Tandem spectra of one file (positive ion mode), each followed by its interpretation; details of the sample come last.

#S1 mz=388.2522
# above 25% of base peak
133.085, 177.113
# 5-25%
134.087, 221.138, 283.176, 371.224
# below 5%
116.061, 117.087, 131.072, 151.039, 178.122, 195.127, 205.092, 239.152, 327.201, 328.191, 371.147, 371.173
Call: [M+NH4]+ of C16H34O9, probably Octaethylene glycol, OCCOCCOCCOCCOCCOCCOCCOCCO. Class: Organooxygen compounds. Retention time: 2.7 min.
Assigned peaks: 371.224 C16H35O9+ (NH3 lost); 327.201 C14H31O8+ (C2H7NO lost); 283.176 C12H27O7+; 177.113 C8H17O4+; 133.085 C6H13O3+
Chance of each structure for C16H34O9 [M+NH4]+: Octaethylene glycol, OCCOCCOCCOCCOCCOCCOCCOCCO (0.89); other (0.11)

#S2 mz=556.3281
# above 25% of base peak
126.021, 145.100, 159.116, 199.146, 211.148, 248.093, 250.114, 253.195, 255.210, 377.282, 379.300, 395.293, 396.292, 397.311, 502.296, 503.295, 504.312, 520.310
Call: Composition C29H50NO7S+; not identified further. Class: Steroids and steroid derivatives. Retention time: 4.5 min.
Assigned peaks: 520.310 C29H46NO5S+ (2 H2O lost); 502.296 C29H44NO4S+ (3 H2O lost); 377.282 C27H37O+; 255.210 C19H27+; 253.195 C19H25+; 211.148 C16H19+; 199.146 C15H19+; 159.116 C12H15+; 145.100 C11H13+; 126.021 C2H8NO3S+

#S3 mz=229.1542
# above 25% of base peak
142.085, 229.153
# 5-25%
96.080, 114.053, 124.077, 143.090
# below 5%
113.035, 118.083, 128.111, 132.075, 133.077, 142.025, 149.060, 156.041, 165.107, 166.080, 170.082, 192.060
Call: [M+H]+ of C11H20N2O3; best candidate, uncertain: Tmap, CC(C(=O)N1CCCC1C(=O)[O-])[N+](C)(C)C. A better scan would help confirm this. Retention time: 0.4 min.
Assigned peaks: 229.153 C11H21N2O3+ precursor; 170.082 C8H12NO3+ (C3H9N lost); 142.085 C7H12NO2+ (C4H9NO lost); 114.053 C5H8NO2+; 113.035 C4H5N2O2+; 96.080 C6H10N+
Chance of each structure for C11H20N2O3 [M+H]+: Tmap, CC(C(=O)N1CCCC1C(=O)[O-])[N+](C)(C)C (0.67); other (0.33)

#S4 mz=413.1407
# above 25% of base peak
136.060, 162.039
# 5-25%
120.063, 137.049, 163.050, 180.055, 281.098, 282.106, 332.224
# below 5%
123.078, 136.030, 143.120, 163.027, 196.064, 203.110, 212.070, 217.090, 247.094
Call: [M+H]+ of C15H20N6O8, probably N6-Threonylcarbamoyladenosine, CC(O)C(NC(=O)Nc1ncnc2c1ncn2C1OC(CO)C(O)C1O)C(=O)O. Class: Purine nucleosides. Retention time: 2.4 min.
Assigned peaks: 180.055 C11H6N3+; 163.050 C8H7N2O2+; 162.039 C5H8NO5+
Chance of each structure for C15H20N6O8 [M+H]+: N6-Threonylcarbamoyladenosine, CC(O)C(NC(=O)Nc1ncnc2c1ncn2C1OC(CO)C(O)C1O)C(=O)O (0.73); other (0.27)

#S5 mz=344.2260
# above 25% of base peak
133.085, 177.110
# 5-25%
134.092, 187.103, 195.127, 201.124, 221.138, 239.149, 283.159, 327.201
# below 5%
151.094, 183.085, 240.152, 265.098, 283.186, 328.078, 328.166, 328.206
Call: [M+NH4]+ of C14H30O8; best candidate, uncertain: heptaethylene glycol, OCCOCCOCCOCCOCCOCCOCCO. A better scan would help confirm this. Retention time: 2.6 min.
Assigned peaks: 327.201 C14H31O8+ (NH3 lost); 239.149 C10H23O6+; 177.110 C8H17O4+; 133.085 C6H13O3+
Chance of each structure for C14H30O8 [M+NH4]+: heptaethylene glycol, OCCOCCOCCOCCOCCOCCOCCO (0.54); other (0.46)

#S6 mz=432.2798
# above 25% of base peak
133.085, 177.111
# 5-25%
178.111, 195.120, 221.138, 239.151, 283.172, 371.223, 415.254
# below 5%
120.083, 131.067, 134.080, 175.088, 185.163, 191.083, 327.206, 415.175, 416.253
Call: [M+NH4]+ of C18H38O10, probably Nonaethylene glycol, OCCOCCOCCOCCOCCOCCOCCOCCOCCO. Class: Organooxygen compounds. Retention time: 2.9 min.
Assigned peaks: 415.254 C18H39O10+ (NH3 lost); 221.138 C10H21O5+; 177.111 C8H17O4+; 133.085 C6H13O3+
Chance of each structure for C18H38O10 [M+NH4]+: Nonaethylene glycol, OCCOCCOCCOCCOCCOCCOCCOCCOCCO (0.88); other (0.12)

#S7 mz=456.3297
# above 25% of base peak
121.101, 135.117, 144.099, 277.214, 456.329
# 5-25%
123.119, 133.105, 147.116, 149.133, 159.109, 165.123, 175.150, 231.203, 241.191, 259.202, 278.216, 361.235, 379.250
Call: A weak lead: CAR 18:2;O2, C25H45NO6, [M+H]+. A better scan would help confirm this. Retention time: 5.1 min.
Assigned peaks: 456.329 C25H46NO6+ precursor; 379.250 C22H35O5+ (C3H11NO lost); 361.235 C22H33O4+ (C3H13NO2 lost); 277.214 C18H29O2+; 149.133 C11H17+; 147.116 C11H15+; 135.117 C10H15+; 121.101 C9H13+

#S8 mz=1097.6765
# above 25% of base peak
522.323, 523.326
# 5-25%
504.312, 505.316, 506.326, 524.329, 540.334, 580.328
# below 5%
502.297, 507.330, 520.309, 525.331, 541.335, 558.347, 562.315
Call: Ion formula probably C58H101N2O13S2+. This ion alone may not settle the call. Some main peaks are unassigned, so the spectrum may be mixed. Retention time: 4.9 min.

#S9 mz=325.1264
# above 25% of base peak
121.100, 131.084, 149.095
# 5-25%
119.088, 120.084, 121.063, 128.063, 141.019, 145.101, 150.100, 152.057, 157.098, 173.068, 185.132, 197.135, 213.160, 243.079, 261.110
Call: Ion formula probably C16H21O7+. Retention time: 3.8 min.
Assigned peaks: 261.110 C15H17O4+ (CH2O2 + H2O lost); 185.132 C14H17+; 149.095 C10H13O+; 145.101 C11H13+; 141.019 C6H5O4+; 131.084 C10H11+; 121.100 C9H13+

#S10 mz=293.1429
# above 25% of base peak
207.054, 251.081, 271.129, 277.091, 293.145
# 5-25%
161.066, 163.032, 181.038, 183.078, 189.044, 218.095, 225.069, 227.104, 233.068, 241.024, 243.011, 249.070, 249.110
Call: Probably not a sample metabolite as such: calcium adduct ion, CaC15H25O3+. Retention time: 3.3 min.

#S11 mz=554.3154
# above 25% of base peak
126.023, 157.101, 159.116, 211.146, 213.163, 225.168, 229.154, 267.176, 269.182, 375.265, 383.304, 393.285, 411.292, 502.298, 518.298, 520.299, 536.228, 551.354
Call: Composition C29H48NO7S+; not identified further. A better scan would help confirm this. Retention time: 4.4 min.
Assigned peaks: 518.298 C29H44NO5S+ (2 H2O lost); 375.265 C27H35O+; 225.168 C14H25S+; 213.163 C16H21+; 211.146 C16H19+; 159.116 C12H15+; 157.101 C12H13+; 126.023 C2H8NO3S+

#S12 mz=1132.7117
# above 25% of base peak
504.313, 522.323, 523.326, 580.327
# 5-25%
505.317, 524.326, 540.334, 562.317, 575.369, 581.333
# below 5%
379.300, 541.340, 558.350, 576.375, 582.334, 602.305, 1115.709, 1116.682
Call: Composition C58H106N3O14S2+; not identified further. This ion alone may not settle the call. Some main peaks are unassigned, so the spectrum may be mixed. Retention time: 4.8 min.

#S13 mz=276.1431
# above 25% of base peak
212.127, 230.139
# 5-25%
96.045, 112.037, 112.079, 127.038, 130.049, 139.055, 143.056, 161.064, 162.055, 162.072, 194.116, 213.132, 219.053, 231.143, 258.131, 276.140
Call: Ion formula probably C12H22NO6+. Class: Carboxylic acids and derivatives. Retention time: 0.4 min.
Assigned peaks: 258.131 C12H20NO5+ (H2O lost); 230.139 C11H20NO4+ (CH2O2 lost); 212.127 C11H18NO3+ (CH2O2 + H2O lost); 194.116 C11H16NO2+ (CH6O4 lost); 162.055 C9H8NO2+; 139.055 C11H7+; 130.049 C5H8NO3+; 127.038 C6H7O3+; 96.045 C5H6NO+

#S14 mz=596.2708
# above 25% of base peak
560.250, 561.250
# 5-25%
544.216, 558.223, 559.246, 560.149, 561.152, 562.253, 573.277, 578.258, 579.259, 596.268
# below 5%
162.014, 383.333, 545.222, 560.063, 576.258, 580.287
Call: Ion formula probably C26H49KNNaO8P+. This ion alone may not settle the call. Retention time: 5.3 min.
Assigned peaks: 596.268 C26H49KNNaO8P+ precursor; 578.258 C26H47KNNaO7P+ (H2O lost)

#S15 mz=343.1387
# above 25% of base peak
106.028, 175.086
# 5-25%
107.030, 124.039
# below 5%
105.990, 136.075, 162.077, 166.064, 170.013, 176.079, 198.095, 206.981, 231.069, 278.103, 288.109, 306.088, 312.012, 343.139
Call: [M+H]+ of C17H18N4O4; a weak lead is 2,5-bis(pyridine-3-carbonylamino)pentanoic acid, O=C(NCCCC(NC(=O)c1cccnc1)C(=O)O)c1cccnc1 or something close to it. Retention time: 0.8 min.
Assigned peaks: 343.139 C17H19N4O4+ precursor; 175.086 C10H11N2O+; 124.039 C6H6NO2+; 106.028 C6H4NO+
Chance of each structure for C17H18N4O4 [M+H]+: 2,5-bis(pyridine-3-carbonylamino)pentanoic acid, O=C(NCCCC(NC(=O)c1cccnc1)C(=O)O)c1cccnc1 (0.38); other (0.62)

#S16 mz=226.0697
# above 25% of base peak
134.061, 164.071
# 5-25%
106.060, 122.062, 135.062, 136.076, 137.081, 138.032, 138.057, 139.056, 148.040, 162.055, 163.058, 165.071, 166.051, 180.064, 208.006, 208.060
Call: Ion formula probably C10H12NO5+. Retention time: 2.6 min.
Assigned peaks: 208.060 C10H10NO4+ (H2O lost); 180.064 C9H10NO3+ (CH2O2 lost); 166.051 C8H8NO3+ (C2H4O2 lost); 164.071 C9H10NO2+ (CH2O3 lost); 162.055 C9H8NO2+ (CH2O2 + H2O lost); 148.040 C8H6NO2+ (C2H6O3 lost); 136.076 C8H10NO+ (C2H2O4 lost); 134.061 C8H8NO+ (C2H4O4 lost)

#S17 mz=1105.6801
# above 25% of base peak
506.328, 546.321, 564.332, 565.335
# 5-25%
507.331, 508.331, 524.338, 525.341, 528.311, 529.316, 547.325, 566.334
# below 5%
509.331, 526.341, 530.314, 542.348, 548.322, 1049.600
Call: Ion formula probably C58H102N2NaO12S2+. Some main peaks are unassigned, so the spectrum may be mixed. Retention time: 5.0 min.

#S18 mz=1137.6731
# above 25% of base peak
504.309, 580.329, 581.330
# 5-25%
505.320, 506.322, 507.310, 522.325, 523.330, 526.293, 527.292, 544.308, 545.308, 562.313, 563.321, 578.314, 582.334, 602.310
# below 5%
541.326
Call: Ion formula probably C58H102N2NaO14S2+. Some main peaks are unassigned, so the spectrum may be mixed. Retention time: 4.6 min.

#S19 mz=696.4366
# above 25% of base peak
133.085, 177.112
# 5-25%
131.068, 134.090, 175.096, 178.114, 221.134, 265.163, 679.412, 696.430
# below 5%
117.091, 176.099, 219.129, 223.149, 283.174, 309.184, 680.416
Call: [M+NH4]+ of C30H62O16; best candidate, uncertain: HO-PEG15-OH, OCCOCCOCCOCCOCCOCCOCCOCCOCCOCCOCCOCCOCCOCCOCCO. Retention time: 3.4 min.
Assigned peaks: 696.430 C30H66NO16+ precursor; 679.412 C30H63O16+ (NH3 lost); 265.163 C12H25O6+; 221.134 C17H17+; 177.112 C8H17O4+; 175.096 C8H15O4+; 133.085 C6H13O3+
Chance of each structure for C30H62O16 [M+NH4]+: HO-PEG15-OH, OCCOCCOCCOCCOCCOCCOCCOCCOCCOCCOCCOCCOCCOCCOCCO (0.69); other (0.31)

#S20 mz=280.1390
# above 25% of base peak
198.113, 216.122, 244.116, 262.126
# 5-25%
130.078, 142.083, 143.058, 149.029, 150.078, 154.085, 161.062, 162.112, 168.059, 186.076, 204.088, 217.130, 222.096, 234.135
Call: [M+H]+ of C11H21NO7, probably CC(C)C(NC(C=O)C(O)C(O)C(O)CO)C(=O)O. Retention time: 0.4 min.
Assigned peaks: 262.126 C11H20NO6+ (H2O lost); 244.116 C11H18NO5+ (2 H2O lost); 234.135 C10H20NO5+ (CH2O2 lost); 222.096 C8H16NO6+ (C3H6O lost); 216.122 C10H18NO4+ (CH2O2 + H2O lost); 204.088 C8H14NO5+ (C3H8O2 lost); 198.113 C10H16NO3+ (CH6O4 lost); 186.076 C8H12NO4+ (C3H10O3 lost); 162.112 C7H16NO3+; 154.085 C8H12NO2+
Chance of each structure for C11H21NO7 [M+H]+: CC(C)C(NC(C=O)C(O)C(O)C(O)CO)C(=O)O (0.78); CC(C)C(NCC(=O)C(O)C(O)C(O)CO)C(=O)O (0.10); N-(1-deoxy-fructopyranos-1-yl)-valine betaine, CC(C)C(NCC1(O)OCC(O)C(O)C1O)C(=O)O (0.04); other (0.08)

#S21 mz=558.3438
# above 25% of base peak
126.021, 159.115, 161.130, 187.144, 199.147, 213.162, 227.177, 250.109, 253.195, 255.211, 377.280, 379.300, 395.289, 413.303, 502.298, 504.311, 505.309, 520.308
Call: [M+H]+ of C29H51NO7S; a weak lead is CC(CCCC(C)C1CCC2C3C(O)CC4CC(O)CCC4(C)C3CC(O)C12C)C(=O)NCCS(=O)(=O)O or something close to it. Class: Steroids and steroid derivatives. Retention time: 4.5 min.
Assigned peaks: 504.311 C29H46NO4S+ (3 H2O lost); 413.303 C27H41O3+; 377.280 C27H37O+; 253.195 C19H25+; 227.177 C17H23+; 213.162 C16H21+; 199.147 C15H19+; 159.115 C12H15+; 126.021 C2H8NO3S+
Chance of each structure for C29H51NO7S [M+H]+: CC(CCCC(C)C1CCC2C3C(O)CC4CC(O)CCC4(C)C3CC(O)C12C)C(=O)NCCS(=O)(=O)O (0.44); other (0.56)

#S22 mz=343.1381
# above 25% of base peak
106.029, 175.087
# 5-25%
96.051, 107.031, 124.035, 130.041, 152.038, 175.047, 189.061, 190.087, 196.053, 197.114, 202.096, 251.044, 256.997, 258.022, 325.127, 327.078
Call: [M+H]+ of C17H18N4O4; best candidate, uncertain: 2,5-bis(pyridine-3-carbonylamino)pentanoic acid, O=C(NCCCC(NC(=O)c1cccnc1)C(=O)O)c1cccnc1. A better scan would help confirm this. Retention time: 1.3 min.
Assigned peaks: 325.127 C17H17N4O3+ (H2O lost); 202.096 C11H12N3O+; 190.087 C11H12NO2+; 189.061 C5H9N4O4+; 175.087 C10H11N2O+; 175.047 C4H7N4O4+; 106.029 C6H4NO+
Chance of each structure for C17H18N4O4 [M+H]+: 2,5-bis(pyridine-3-carbonylamino)pentanoic acid, O=C(NCCCC(NC(=O)c1cccnc1)C(=O)O)c1cccnc1 (0.63); other (0.37)

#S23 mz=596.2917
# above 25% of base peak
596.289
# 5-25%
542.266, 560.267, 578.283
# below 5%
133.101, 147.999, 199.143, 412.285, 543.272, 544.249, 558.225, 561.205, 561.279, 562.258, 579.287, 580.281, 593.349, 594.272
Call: Losses from the precursor: H2O to 578.283, 2 H2O to 560.267. Ranked ion formulas (unconfirmed): C30H43N3NaO8+ (score 0.12, explains 73%). Retention time: 4.6 min.

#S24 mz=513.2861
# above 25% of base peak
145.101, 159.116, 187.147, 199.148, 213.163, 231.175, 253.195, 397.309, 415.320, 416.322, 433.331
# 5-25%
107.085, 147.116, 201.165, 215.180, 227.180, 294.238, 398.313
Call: [M+H-2H2O]+ of C27H48O9S; a weak lead is 5beta-scymnol sulfate, CC(CCC(O)C(CO)COS(=O)(=O)O)C1CCC2C3C(O)CC4CC(O)CCC4(C)C3CC(O)C12C or something close to it. Class: Steroids and steroid derivatives. Retention time: 4.5 min.
Assigned peaks: 433.331 C27H45O4+ (SO3 lost); 415.320 C27H43O3+ (H2O4S lost); 397.309 C24H45O2S+; 253.195 C19H25+; 231.175 C16H23O+; 227.180 C17H23+; 215.180 C16H23+; 213.163 C16H21+; 199.148 C15H19+; 187.147 C14H19+; 159.116 C12H15+; 147.116 C11H15+; 145.101 C11H13+; 107.085 C8H11+
Chance of each structure for C27H48O9S [M+H-2H2O]+: 5beta-scymnol sulfate, CC(CCC(O)C(CO)COS(=O)(=O)O)C1CCC2C3C(O)CC4CC(O)CCC4(C)C3CC(O)C12C (0.39); other (0.61)

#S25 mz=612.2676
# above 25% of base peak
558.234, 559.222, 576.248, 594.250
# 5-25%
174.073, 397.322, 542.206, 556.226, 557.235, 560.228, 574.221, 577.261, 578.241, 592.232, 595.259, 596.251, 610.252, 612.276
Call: Ion formula probably C33H39N3NaO7+. This ion alone may not settle the call. Retention time: 4.6 min.
Assigned peaks: 556.226 C31H35NNaO7+ (C2H4N2 lost); 174.073 C5H13NNaO4+

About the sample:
Source given for the study: animalia
Instrument: maXis
Preparation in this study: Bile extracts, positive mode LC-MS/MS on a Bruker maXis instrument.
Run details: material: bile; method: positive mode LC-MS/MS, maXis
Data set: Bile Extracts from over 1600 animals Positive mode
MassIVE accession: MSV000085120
